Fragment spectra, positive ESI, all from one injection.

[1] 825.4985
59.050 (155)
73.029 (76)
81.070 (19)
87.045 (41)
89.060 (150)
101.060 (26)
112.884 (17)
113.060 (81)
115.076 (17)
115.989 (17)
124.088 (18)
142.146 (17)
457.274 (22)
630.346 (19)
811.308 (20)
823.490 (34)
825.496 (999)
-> Ion formula probably C39H78KO15+. Another ion of the same compound would help confirm this. RT 17.5 min.
Peak assignments: 59.050 C3H7O+; 73.029 C3H5O2+; 81.070 C6H9+; 87.045 C4H7O2+; 89.060 C4H9O2+; 101.060 C5H9O2+; 113.060 C6H9O2+; 115.076 C6H11O2+

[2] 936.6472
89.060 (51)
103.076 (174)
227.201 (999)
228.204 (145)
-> Ion formula probably C56H88NO10+. The selected precursor is its M+2 isotope peak. RT 17.2 min.

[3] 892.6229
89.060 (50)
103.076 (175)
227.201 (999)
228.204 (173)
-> [M+NH4]+ of C43H86O17; a weak lead is CCCCCCCCCCCC(=O)OCCOCCOCCOCCOCCOCCOCCOCCOCCOCCOCCOCCOCCOCCOCCOC or something close to it. RT 17.3 min.
Ranked candidates for C43H86O17 [M+NH4]+: CCCCCCCCCCCC(=O)OCCOCCOCCOCCOCCOCCOCCOCCOCCOCCOCCOCCOCCOCCOCCOC: 0.64; not listed: 0.36
Peak assignments: 89.060 C4H9O2+; 103.076 C5H11O2+; 227.201 C14H27O2+

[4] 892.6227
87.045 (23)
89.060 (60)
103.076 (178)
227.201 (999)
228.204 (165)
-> [M+NH4]+ of C43H86O17; a weak lead is CCCCCCCCCCCC(=O)OCCOCCOCCOCCOCCOCCOCCOCCOCCOCCOCCOCCOCCOCCOCCOC or something close to it. RT 17.4 min.
Ranked candidates for C43H86O17 [M+NH4]+: CCCCCCCCCCCC(=O)OCCOCCOCCOCCOCCOCCOCCOCCOCCOCCOCCOCCOCCOCCOCCOC: 0.64; not listed: 0.36
Peak assignments: 89.060 C4H9O2+; 103.076 C5H11O2+; 227.201 C14H27O2+

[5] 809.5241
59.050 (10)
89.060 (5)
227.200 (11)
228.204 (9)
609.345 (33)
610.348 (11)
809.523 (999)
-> [M+Na]+ of C39H78O15; a weak lead is CCCCCCCCCCCC(=O)OCCOCCOCCOCCOCCOCCOCCOCCOCCOCCOCCOCCOCCOC or something close to it. Another ion of the same compound would help confirm this. RT 17.4 min.
Peak assignments: 59.050 C3H7O+; 89.060 C4H9O2+; 227.200 C14H27O2+; 609.345 C27H54NaO13+; 809.523 C39H78NaO15+ (precursor)

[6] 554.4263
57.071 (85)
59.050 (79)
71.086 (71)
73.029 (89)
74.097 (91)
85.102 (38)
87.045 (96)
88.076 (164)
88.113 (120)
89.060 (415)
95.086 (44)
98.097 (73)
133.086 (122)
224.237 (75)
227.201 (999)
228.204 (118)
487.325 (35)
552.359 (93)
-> Ion formula probably C28H60NO9+. The call may need more than this one scan. RT 17.1 min.
Ranked candidates for C28H56O9 [M+NH4]+: CCCCCCCCCCCCOCCOCCOCCOCCOCCOCCOCCOC(C)=O: 0.17; not listed: 0.83
Peak assignments: 57.071 C4H9+; 59.050 C3H7O+; 71.086 C5H11+; 73.029 C3H5O2+; 87.045 C4H7O2+; 89.060 C4H9O2+; 95.086 C7H11+; 224.237 C15H30N+; 227.201 C14H27O2+

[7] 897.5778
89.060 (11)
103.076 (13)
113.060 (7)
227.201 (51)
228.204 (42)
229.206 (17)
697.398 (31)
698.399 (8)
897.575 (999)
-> [M+Na]+ of C43H86O17; a weak lead is CCCCCCCCCCCC(=O)OCCOCCOCCOCCOCCOCCOCCOCCOCCOCCOCCOCCOCCOCCOCCOC or something close to it. Another ion of the same compound would help confirm this. RT 17.3 min.
Peak assignments: 89.060 C4H9O2+; 103.076 C5H11O2+; 113.060 C6H9O2+; 227.201 C14H27O2+; 697.398 C31H62NaO15+; 897.575 C43H86NaO17+ (precursor)

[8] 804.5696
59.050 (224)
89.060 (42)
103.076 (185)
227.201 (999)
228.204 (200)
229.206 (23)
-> [M+NH4]+ of C39H78O15; a weak lead is CCCCCCCCCCCC(=O)OCCOCCOCCOCCOCCOCCOCCOCCOCCOCCOCCOCCOCCOC or something close to it. RT 17.5 min.
Ranked candidates for C39H78O15 [M+NH4]+: CCCCCCCCCCCC(=O)OCCOCCOCCOCCOCCOCCOCCOCCOCCOCCOCCOCCOCCOC: 0.70; not listed: 0.30
Peak assignments: 59.050 C3H7O+; 89.060 C4H9O2+; 103.076 C5H11O2+; 227.201 C14H27O2+

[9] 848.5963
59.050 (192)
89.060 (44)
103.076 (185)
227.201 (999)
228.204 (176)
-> [M+NH4]+ of C41H82O16; probably CCCCCCCCCCCC(=O)OCCOCCOCCOCCOCCOCCOCCOCCOCCOCCOCCOCCOCCOCCOC or a near isomer. RT 17.3 min.
Ranked candidates for C41H82O16 [M+NH4]+: CCCCCCCCCCCC(=O)OCCOCCOCCOCCOCCOCCOCCOCCOCCOCCOCCOCCOCCOCCOC: 0.73; not listed: 0.27
Peak assignments: 59.050 C3H7O+; 89.060 C4H9O2+; 103.076 C5H11O2+; 227.201 C14H27O2+

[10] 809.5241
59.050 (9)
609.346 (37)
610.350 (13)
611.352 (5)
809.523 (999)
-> [M+Na]+ of C39H78O15; a weak lead is CCCCCCCCCCCC(=O)OCCOCCOCCOCCOCCOCCOCCOCCOCCOCCOCCOCCOCCOC or something close to it. Another ion of the same compound would help confirm this. RT 17.5 min.
Peak assignments: 59.050 C3H7O+; 609.346 C27H54NaO13+; 809.523 C39H78NaO15+ (precursor)

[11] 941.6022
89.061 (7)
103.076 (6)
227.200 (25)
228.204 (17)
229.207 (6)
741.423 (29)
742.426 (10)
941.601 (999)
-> Low-mass fragments fit 103.076 C5H11O2+, 89.061 C4H9O2+. Often a marker: 89.061 (polyethylene glycol unit); isomers are possible. RT 17.2 min.

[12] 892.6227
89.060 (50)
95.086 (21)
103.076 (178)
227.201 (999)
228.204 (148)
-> [M+NH4]+ of C43H86O17; a weak lead is CCCCCCCCCCCC(=O)OCCOCCOCCOCCOCCOCCOCCOCCOCCOCCOCCOCCOCCOCCOCCOC or something close to it. RT 17.4 min.
Ranked candidates for C43H86O17 [M+NH4]+: CCCCCCCCCCCC(=O)OCCOCCOCCOCCOCCOCCOCCOCCOCCOCCOCCOCCOCCOCCOCCOC: 0.64; not listed: 0.36
Peak assignments: 89.060 C4H9O2+; 103.076 C5H11O2+; 227.201 C14H27O2+

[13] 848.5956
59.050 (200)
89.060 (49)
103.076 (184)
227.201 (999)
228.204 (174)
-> [M+NH4]+ of C41H82O16; probably CCCCCCCCCCCC(=O)OCCOCCOCCOCCOCCOCCOCCOCCOCCOCCOCCOCCOCCOCCOC or a near isomer. RT 17.5 min.
Ranked candidates for C41H82O16 [M+NH4]+: CCCCCCCCCCCC(=O)OCCOCCOCCOCCOCCOCCOCCOCCOCCOCCOCCOCCOCCOCCOC: 0.73; not listed: 0.27
Peak assignments: 59.050 C3H7O+; 89.060 C4H9O2+; 103.076 C5H11O2+; 227.201 C14H27O2+

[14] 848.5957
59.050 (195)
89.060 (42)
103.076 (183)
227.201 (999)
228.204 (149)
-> [M+NH4]+ of C41H82O16; probably CCCCCCCCCCCC(=O)OCCOCCOCCOCCOCCOCCOCCOCCOCCOCCOCCOCCOCCOCCOC or a near isomer. RT 17.4 min.
Ranked candidates for C41H82O16 [M+NH4]+: CCCCCCCCCCCC(=O)OCCOCCOCCOCCOCCOCCOCCOCCOCCOCCOCCOCCOCCOCCOC: 0.73; not listed: 0.27
Peak assignments: 59.050 C3H7O+; 89.060 C4H9O2+; 103.076 C5H11O2+; 227.201 C14H27O2+

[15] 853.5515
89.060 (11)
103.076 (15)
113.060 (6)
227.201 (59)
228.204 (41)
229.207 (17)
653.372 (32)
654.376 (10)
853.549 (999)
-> Low-mass fragments fit 113.060 C6H9O2+, 103.076 C5H11O2+, 89.060 C4H9O2+. Often a marker: 89.060 (polyethylene glycol unit); isomers are possible. RT 17.3 min.

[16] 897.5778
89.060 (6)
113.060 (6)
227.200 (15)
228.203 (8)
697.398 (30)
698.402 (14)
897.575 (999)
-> [M+Na]+ of C43H86O17; a weak lead is CCCCCCCCCCCC(=O)OCCOCCOCCOCCOCCOCCOCCOCCOCCOCCOCCOCCOCCOCCOCCOC or something close to it. Another ion of the same compound would help confirm this. RT 17.3 min.
Peak assignments: 89.060 C4H9O2+; 113.060 C6H9O2+; 227.200 C14H27O2+; 697.398 C31H62NaO15+; 897.575 C43H86NaO17+ (precursor)

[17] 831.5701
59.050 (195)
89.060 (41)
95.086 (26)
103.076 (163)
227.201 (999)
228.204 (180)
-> [M+H]+ of C41H82O16; probably CCCCCCCCCCCC(=O)OCCOCCOCCOCCOCCOCCOCCOCCOCCOCCOCCOCCOCCOCCOC or a near isomer. RT 17.4 min.
Ranked candidates for C41H82O16 [M+H]+: CCCCCCCCCCCC(=O)OCCOCCOCCOCCOCCOCCOCCOCCOCCOCCOCCOCCOCCOCCOC: 0.70; not listed: 0.30
Peak assignments: 59.050 C3H7O+; 89.060 C4H9O2+; 103.076 C5H11O2+; 227.201 C14H27O2+

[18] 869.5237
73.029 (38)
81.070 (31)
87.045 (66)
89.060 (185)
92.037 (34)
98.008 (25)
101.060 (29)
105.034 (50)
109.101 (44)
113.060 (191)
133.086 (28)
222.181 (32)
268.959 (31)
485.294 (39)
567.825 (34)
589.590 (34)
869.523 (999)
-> Low-mass fragments fit 113.060 C6H9O2+, 109.101 C8H13+, 101.060 C5H9O2+, 89.060 C4H9O2+, 87.045 C4H7O2+, 81.070 C6H9+, 73.029 C3H5O2+. Often a marker: 89.060 (polyethylene glycol unit); isomers are possible. RT 17.4 min.

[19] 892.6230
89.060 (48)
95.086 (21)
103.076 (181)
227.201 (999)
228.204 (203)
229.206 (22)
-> [M+NH4]+ of C43H86O17; a weak lead is CCCCCCCCCCCC(=O)OCCOCCOCCOCCOCCOCCOCCOCCOCCOCCOCCOCCOCCOCCOCCOC or something close to it. RT 17.3 min.
Ranked candidates for C43H86O17 [M+NH4]+: CCCCCCCCCCCC(=O)OCCOCCOCCOCCOCCOCCOCCOCCOCCOCCOCCOCCOCCOCCOCCOC: 0.64; not listed: 0.36
Peak assignments: 89.060 C4H9O2+; 103.076 C5H11O2+; 227.201 C14H27O2+

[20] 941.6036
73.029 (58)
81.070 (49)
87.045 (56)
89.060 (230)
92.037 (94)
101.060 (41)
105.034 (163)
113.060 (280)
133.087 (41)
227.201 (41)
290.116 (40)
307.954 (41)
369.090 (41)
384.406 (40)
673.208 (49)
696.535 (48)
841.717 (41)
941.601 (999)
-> Low-mass fragments fit 113.060 C6H9O2+, 101.060 C5H9O2+, 89.060 C4H9O2+, 87.045 C4H7O2+, 81.070 C6H9+, 73.029 C3H5O2+. Often a marker: 89.060 (polyethylene glycol unit); isomers are possible. RT 17.3 min.

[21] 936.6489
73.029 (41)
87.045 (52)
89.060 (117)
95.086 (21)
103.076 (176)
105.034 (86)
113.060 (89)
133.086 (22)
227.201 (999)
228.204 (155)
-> Ion formula probably C56H88NO10+. The selected precursor is its M+2 isotope peak. RT 17.3 min.

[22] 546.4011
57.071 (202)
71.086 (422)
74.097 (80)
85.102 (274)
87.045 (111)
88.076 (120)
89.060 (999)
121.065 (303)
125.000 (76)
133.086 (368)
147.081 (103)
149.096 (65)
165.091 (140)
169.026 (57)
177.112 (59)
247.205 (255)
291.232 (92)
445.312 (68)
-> [M+NH4]+ of C29H52O8; a weak lead is CCCCCCCCCc1ccc(OCCOCCOCCOCCOCCOCCOCCO)cc1 or something close to it. Likely class: Phenol ethers. RT 17.3 min.
Ranked candidates for C29H52O8 [M+NH4]+: CCCCCCCCCc1ccc(OCCOCCOCCOCCOCCOCCOCCO)cc1: 0.33; CCCCCCC(C)(C)c1ccc(OCCOCCOCCOCCOCCOCCOCCO)cc1: 0.09; CCC(C)CCC(CC)c1ccc(OCCOCCOCCOCCOCCOCCOCCO)cc1: 0.04; not listed: 0.54
Peak assignments: 57.071 C4H9+; 71.086 C5H11+; 85.102 C6H13+; 87.045 C4H7O2+; 121.065 C8H9O+; 147.081 C10H11O+; 149.096 C10H13O+; 165.091 C10H13O2+; 247.205 C17H27O+; 291.232 C19H31O2+

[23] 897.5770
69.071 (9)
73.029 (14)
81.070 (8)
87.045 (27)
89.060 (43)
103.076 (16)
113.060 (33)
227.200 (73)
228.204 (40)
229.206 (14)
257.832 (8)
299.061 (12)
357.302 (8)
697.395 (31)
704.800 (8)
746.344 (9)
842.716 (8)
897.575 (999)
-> Ion formula probably C43H86NaO17+. Another ion of the same compound would help confirm this. RT 17.4 min.

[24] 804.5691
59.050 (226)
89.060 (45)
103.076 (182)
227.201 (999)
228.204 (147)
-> [M+NH4]+ of C39H78O15; probably CCCCCCCCCCCC(=O)OCCOCCOCCOCCOCCOCCOCCOCCOCCOCCOCCOCCOCCOC or a near isomer. RT 17.4 min.
Ranked candidates for C39H78O15 [M+NH4]+: CCCCCCCCCCCC(=O)OCCOCCOCCOCCOCCOCCOCCOCCOCCOCCOCCOCCOCCOC: 0.70; not listed: 0.30
Peak assignments: 59.050 C3H7O+; 89.060 C4H9O2+; 103.076 C5H11O2+; 227.201 C14H27O2+

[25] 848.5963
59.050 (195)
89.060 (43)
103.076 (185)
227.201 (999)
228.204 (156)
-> [M+NH4]+ of C41H82O16; probably CCCCCCCCCCCC(=O)OCCOCCOCCOCCOCCOCCOCCOCCOCCOCCOCCOCCOCCOCCOC or a near isomer. RT 17.3 min.
Ranked candidates for C41H82O16 [M+NH4]+: CCCCCCCCCCCC(=O)OCCOCCOCCOCCOCCOCCOCCOCCOCCOCCOCCOCCOCCOCCOC: 0.73; not listed: 0.27
Peak assignments: 59.050 C3H7O+; 89.060 C4H9O2+; 103.076 C5H11O2+; 227.201 C14H27O2+

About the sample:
Species: Theonella swinhoei
Acquired on: Q Exactive
Strain: yellow chemotype
Title: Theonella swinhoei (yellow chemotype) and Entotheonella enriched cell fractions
